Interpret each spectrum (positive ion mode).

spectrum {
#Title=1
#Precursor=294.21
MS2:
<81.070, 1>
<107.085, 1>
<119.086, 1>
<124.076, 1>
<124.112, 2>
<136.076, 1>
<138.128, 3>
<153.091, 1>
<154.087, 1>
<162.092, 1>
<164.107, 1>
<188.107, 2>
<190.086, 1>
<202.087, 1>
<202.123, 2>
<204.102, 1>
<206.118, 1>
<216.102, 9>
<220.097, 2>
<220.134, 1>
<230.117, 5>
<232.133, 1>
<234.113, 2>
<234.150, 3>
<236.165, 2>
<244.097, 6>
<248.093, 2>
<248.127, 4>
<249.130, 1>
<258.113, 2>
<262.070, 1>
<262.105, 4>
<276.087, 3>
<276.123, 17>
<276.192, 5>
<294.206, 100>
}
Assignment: Fragments with one fitting formula: 81.070 C6H9+. No confident formula. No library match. Retention time: 206 s.

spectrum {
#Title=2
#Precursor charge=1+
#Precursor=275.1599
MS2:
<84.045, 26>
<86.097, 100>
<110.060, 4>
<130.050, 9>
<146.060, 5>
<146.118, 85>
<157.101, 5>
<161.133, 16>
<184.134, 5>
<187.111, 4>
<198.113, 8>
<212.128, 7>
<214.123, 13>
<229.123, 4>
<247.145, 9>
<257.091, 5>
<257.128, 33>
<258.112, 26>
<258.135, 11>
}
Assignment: Fragments with one fitting formula: 146.118 C7H16NO2+, 130.050 C5H8NO3+, 86.097 C5H12N+, 84.045 C4H6NO+. No confident formula. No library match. Retention time: 224 s.

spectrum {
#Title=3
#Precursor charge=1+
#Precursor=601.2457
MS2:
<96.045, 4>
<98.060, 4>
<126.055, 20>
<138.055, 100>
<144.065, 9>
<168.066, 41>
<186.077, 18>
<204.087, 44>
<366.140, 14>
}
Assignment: Fragments with one fitting formula: 168.066 C8H10NO3+, 144.065 C6H10NO3+, 138.055 C7H8NO2+, 126.055 C6H8NO2+. No confident formula. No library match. Retention time: 53 s.

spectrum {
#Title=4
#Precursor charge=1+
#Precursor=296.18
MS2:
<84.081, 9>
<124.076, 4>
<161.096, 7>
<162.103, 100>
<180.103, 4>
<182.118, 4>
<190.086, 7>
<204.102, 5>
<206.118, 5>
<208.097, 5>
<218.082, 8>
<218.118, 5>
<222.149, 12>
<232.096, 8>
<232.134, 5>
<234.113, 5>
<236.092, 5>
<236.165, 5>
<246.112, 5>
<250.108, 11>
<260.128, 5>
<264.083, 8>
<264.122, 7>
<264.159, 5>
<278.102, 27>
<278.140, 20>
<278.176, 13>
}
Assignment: Fragments with one fitting formula: 162.103 C9H12N3+, 84.081 C5H10N+. No confident formula. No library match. Retention time: 207 s.

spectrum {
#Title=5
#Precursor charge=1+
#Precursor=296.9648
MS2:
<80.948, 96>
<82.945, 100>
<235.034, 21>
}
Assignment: Reads as inorganic or metal-containing ion. Retention time: 36 s.

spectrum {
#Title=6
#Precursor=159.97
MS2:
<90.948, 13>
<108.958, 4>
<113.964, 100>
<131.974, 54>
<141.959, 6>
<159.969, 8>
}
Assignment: Reads as inorganic or metal-containing ion. Retention time: 34 s.

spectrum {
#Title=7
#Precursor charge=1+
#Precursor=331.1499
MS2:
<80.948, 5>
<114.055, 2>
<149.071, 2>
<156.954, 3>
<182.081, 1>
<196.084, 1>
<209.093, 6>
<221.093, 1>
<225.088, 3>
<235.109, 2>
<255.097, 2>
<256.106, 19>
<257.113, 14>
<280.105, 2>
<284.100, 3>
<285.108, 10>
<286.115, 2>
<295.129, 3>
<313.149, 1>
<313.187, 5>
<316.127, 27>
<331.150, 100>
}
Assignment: Fragments with one fitting formula: 114.055 C5H8NO2+. No confident formula. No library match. Retention time: 38 s.

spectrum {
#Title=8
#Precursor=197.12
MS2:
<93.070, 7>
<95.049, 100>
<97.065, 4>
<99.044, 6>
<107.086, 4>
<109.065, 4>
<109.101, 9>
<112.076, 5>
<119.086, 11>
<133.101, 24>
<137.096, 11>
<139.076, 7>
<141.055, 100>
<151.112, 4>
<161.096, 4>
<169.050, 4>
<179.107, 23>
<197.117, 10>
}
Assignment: No confident formula. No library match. Retention time: 145 s.

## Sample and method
Source given for the study: environmental samples
MS platform: Q Exactive
Extract: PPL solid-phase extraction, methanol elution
Latitude and longitude as deposited: 34.85 N, 121.47 W
Method: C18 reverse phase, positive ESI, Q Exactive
Material: seawater dissolved organic matter
Project: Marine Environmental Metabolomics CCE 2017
